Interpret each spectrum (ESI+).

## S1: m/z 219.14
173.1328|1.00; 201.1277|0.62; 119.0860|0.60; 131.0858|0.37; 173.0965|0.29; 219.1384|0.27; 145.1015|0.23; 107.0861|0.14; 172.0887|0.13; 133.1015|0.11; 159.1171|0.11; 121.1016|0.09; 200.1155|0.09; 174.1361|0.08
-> Small ions: 159.1171 C12H15+, 145.1015 C11H13+, 133.1015 C10H13+, 131.0858 C10H11+, 121.1016 C9H13+, 119.0860 C9H11+, 107.0861 C8H11+. tR 28.9 min.

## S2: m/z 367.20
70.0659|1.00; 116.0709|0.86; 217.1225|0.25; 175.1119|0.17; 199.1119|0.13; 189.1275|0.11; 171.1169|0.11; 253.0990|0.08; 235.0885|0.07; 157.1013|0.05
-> Small ions: 171.1169 C13H15+, 116.0709 C5H10NO2+, 70.0659 C4H8N+. tR 28.7 min.

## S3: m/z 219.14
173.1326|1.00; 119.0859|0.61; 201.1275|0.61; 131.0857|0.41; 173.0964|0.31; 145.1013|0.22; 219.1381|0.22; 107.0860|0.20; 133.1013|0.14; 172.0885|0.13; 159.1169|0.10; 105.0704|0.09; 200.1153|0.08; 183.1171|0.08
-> Small ions: 159.1169 C12H15+, 145.1013 C11H13+, 133.1013 C10H13+, 131.0857 C10H11+, 119.0859 C9H11+, 107.0860 C8H11+, 105.0704 C8H9+. tR 28.3 min.

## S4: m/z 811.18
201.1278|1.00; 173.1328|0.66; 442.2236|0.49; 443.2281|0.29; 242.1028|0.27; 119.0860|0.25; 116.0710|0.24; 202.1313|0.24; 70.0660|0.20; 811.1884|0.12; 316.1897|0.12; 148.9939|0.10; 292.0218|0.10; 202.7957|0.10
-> Small ions: 119.0860 C9H11+, 116.0710 C5H10NO2+, 70.0660 C4H8N+. tR 28.8 min.

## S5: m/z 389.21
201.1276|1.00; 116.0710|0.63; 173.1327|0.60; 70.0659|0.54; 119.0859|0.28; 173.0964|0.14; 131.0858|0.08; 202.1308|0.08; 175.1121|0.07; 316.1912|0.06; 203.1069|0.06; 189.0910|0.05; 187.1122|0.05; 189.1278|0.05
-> Small ions: 131.0858 C10H11+, 119.0859 C9H11+, 116.0710 C5H10NO2+, 70.0659 C4H8N+. tR 28.6 min.

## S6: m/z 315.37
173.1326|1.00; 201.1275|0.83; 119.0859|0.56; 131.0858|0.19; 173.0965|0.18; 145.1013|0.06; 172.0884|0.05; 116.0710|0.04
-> No annotation. tR 28.5 min.

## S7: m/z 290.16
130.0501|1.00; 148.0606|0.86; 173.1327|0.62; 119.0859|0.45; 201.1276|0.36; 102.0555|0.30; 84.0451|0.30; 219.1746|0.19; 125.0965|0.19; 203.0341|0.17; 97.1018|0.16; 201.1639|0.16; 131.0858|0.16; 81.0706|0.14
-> Small ions: 130.0501 C5H8NO3+, 125.0965 C8H13O+, 102.0555 C4H8NO2+, 97.1018 C7H13+, 84.0451 C4H6NO+, 81.0706 C6H9+. tR 28.8 min.

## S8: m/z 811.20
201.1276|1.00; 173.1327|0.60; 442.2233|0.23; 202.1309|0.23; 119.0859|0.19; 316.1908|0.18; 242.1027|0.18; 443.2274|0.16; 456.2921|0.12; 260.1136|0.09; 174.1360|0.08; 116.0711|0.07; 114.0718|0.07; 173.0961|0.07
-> Small ions: 119.0859 C9H11+, 116.0711 C5H10NO2+. tR 29.1 min.

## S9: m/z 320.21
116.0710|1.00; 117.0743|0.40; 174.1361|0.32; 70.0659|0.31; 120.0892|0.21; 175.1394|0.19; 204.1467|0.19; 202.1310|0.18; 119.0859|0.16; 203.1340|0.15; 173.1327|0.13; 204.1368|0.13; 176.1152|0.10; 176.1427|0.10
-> Small ions: 119.0859 C9H11+, 116.0710 C5H10NO2+, 70.0659 C4H8N+. tR 29.0 min.

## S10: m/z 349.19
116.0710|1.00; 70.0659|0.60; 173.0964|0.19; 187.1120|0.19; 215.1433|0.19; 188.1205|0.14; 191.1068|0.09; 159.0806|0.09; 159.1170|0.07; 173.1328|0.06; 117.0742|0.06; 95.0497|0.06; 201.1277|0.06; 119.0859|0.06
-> Small ions: 159.1170 C12H15+, 119.0859 C9H11+, 116.0710 C5H10NO2+, 95.0497 C6H7O+, 70.0659 C4H8N+. tR 28.9 min.

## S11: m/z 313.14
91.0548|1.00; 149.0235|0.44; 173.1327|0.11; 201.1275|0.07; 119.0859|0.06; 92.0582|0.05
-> Small ions: 119.0859 C9H11+, 91.0548 C7H7+. tR 28.5 min.

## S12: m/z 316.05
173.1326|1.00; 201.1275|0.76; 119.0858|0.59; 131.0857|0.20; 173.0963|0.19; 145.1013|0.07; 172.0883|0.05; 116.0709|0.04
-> Small ions: 131.0857 C10H11+, 119.0858 C9H11+. tR 28.5 min.

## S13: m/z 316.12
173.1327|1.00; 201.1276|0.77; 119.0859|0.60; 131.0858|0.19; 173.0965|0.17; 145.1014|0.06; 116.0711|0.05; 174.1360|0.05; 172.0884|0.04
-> Small ions: 145.1014 C11H13+, 131.0858 C10H11+, 119.0859 C9H11+, 116.0711 C5H10NO2+. tR 28.7 min.

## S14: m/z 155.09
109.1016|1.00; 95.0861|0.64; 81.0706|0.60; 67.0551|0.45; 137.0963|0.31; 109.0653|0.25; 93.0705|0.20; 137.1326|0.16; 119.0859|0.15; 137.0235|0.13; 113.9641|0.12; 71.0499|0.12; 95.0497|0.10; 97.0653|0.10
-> Small ions: 109.1016 C8H13+, 95.0861 C7H11+, 93.0705 C7H9+, 81.0706 C6H9+, 67.0551 C5H7+. tR 29.0 min.

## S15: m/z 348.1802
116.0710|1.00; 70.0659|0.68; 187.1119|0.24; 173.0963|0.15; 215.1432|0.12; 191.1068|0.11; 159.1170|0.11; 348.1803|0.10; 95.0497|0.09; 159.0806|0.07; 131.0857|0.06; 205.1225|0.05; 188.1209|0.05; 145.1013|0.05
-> Small ions: 159.1170 C12H15+, 145.1013 C11H13+, 131.0857 C10H11+, 116.0710 C5H10NO2+, 95.0497 C6H7O+, 70.0659 C4H8N+. tR 28.5 min.

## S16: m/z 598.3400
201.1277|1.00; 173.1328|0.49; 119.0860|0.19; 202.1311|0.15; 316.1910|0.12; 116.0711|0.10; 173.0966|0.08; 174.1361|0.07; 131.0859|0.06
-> Small ions: 131.0859 C10H11+, 119.0860 C9H11+, 116.0711 C5H10NO2+. tR 28.9 min.

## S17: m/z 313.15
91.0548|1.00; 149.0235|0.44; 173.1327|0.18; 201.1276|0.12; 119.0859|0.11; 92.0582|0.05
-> Small ions: 91.0548 C7H7+. tR 28.8 min.

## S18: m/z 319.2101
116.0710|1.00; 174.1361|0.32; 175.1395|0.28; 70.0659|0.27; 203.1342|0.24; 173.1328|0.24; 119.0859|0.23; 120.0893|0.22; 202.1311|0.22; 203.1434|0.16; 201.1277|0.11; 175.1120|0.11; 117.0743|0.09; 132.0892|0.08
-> Ion formula C19H28NO3+; adduct and structure open. The selected precursor is its M+1 isotope peak. Estimated probability 0.95. tR 29.1 min.

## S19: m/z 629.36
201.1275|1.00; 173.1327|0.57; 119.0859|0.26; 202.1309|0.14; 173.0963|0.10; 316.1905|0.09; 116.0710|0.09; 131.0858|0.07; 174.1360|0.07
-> Small ions: 131.0858 C10H11+, 119.0859 C9H11+, 116.0710 C5H10NO2+. tR 28.5 min.

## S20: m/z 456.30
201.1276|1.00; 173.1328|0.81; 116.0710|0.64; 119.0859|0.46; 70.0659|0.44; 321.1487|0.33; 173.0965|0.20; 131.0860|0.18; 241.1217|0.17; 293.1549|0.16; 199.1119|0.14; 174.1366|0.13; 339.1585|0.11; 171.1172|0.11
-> Small ions: 171.1172 C13H15+, 131.0860 C10H11+, 119.0859 C9H11+, 116.0710 C5H10NO2+, 70.0659 C4H8N+. tR 29.0 min.

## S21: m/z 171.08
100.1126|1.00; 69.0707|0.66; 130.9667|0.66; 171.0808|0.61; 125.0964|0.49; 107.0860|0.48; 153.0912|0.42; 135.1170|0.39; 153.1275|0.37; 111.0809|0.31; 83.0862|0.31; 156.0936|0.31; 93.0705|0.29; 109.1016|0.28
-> Small ions: 109.1016 C8H13+, 107.0860 C8H11+, 93.0705 C7H9+, 83.0862 C6H11+, 69.0707 C5H9+. tR 28.7 min.

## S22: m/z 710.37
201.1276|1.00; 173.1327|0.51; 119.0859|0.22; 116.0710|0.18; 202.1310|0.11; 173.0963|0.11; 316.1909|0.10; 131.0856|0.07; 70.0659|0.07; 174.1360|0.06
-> Small ions: 131.0856 C10H11+, 119.0859 C9H11+, 116.0710 C5H10NO2+, 70.0659 C4H8N+. tR 28.5 min.

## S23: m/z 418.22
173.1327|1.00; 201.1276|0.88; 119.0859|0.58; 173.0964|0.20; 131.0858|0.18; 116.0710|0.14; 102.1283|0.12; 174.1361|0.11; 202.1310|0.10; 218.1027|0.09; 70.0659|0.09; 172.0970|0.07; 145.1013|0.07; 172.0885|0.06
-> Small ions: 145.1013 C11H13+, 131.0858 C10H11+, 119.0859 C9H11+, 116.0710 C5H10NO2+, 102.1283 C6H16N+, 70.0659 C4H8N+. tR 28.8 min.

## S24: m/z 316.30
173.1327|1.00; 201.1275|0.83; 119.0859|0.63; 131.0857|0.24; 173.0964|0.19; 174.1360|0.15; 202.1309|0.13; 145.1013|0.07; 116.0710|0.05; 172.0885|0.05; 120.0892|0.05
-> Small ions: 145.1013 C11H13+, 131.0857 C10H11+, 119.0859 C9H11+, 116.0710 C5H10NO2+. tR 28.3 min.

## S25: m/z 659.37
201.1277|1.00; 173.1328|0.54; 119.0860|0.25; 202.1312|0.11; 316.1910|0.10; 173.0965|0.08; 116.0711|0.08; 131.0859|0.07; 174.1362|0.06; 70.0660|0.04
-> Small ions: 131.0859 C10H11+, 119.0860 C9H11+, 116.0711 C5H10NO2+. tR 28.8 min.

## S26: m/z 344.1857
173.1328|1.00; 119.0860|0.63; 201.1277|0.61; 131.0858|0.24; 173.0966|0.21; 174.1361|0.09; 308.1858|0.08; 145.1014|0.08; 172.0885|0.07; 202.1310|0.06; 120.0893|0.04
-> Small ions: 145.1014 C11H13+, 131.0858 C10H11+, 119.0860 C9H11+. tR 28.7 min.

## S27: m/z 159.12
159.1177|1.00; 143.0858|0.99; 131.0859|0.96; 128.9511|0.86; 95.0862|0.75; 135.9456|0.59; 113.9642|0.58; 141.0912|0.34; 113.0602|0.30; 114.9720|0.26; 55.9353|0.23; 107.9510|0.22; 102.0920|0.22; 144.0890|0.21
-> Unknown. tR 28.7 min.

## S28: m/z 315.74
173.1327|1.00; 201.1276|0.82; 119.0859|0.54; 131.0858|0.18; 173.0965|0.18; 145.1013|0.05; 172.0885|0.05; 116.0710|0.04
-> No annotation. tR 28.5 min.

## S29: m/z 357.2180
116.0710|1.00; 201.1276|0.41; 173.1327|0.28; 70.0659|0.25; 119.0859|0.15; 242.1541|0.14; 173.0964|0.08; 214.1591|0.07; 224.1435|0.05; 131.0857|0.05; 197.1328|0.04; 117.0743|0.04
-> Small ions: 119.0859 C9H11+, 116.0710 C5H10NO2+, 70.0659 C4H8N+. tR 28.5 min.

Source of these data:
Sample origin: Aspergillus aculeatus
Acquired on: Q Exactive
Study: FAC-MS A terreus
Tags: FAC-MS
